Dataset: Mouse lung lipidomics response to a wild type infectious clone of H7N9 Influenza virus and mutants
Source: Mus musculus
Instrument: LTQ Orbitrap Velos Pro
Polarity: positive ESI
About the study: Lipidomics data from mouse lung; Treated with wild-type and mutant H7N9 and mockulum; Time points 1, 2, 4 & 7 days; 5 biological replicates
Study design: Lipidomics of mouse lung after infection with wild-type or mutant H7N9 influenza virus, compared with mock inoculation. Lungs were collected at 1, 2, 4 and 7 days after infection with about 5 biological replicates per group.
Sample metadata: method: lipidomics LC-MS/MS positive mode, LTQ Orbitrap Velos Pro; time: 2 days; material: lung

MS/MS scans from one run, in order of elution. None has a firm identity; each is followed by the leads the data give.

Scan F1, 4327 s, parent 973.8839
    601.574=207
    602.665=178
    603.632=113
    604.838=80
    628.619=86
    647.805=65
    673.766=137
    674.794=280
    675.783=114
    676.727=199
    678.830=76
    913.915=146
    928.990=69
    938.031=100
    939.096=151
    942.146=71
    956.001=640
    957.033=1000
Best ion formula, uncertain: C61H117N2O6+. Another ion of the same compound would help confirm this.

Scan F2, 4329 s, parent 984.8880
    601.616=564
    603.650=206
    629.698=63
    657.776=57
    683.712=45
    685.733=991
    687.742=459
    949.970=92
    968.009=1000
Best ion formula, uncertain: C63H118NO6+.

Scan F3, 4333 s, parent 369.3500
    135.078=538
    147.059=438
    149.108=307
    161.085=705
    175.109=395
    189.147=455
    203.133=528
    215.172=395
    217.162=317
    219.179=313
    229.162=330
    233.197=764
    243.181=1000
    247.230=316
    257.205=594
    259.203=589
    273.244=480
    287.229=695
Composition C27H45+; not identified further. A better scan would help confirm this. Much of the strong signal is not assigned to this ion.

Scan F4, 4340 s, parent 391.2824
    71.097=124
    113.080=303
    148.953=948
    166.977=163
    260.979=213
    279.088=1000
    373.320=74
Best ion formula, uncertain: C24H39O4+. A better scan would help confirm this. Much of the strong signal is not assigned to this ion.

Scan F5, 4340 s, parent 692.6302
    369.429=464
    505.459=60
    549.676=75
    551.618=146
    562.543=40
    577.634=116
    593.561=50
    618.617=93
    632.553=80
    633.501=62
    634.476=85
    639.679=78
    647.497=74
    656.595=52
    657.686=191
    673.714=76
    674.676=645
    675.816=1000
Best ion formula, uncertain: C47H82NO2+. A better scan would help confirm this. Much of the strong signal is not assigned to this ion.

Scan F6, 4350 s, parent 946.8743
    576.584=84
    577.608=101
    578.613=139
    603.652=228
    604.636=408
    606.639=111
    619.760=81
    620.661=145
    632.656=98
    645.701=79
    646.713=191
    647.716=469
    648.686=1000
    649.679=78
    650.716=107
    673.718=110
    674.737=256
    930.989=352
Best ion formula, uncertain: C60H116NO6+.

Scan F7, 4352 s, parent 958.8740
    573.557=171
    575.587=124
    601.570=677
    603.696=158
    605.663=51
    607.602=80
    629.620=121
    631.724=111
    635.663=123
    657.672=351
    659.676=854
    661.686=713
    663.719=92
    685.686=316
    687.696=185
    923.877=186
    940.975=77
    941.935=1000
Best ion formula, uncertain: C61H116NO6+.

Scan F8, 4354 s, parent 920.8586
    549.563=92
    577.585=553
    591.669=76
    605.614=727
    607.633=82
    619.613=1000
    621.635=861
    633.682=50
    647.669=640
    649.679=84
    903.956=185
Best ion formula, uncertain: C58H114NO6+.
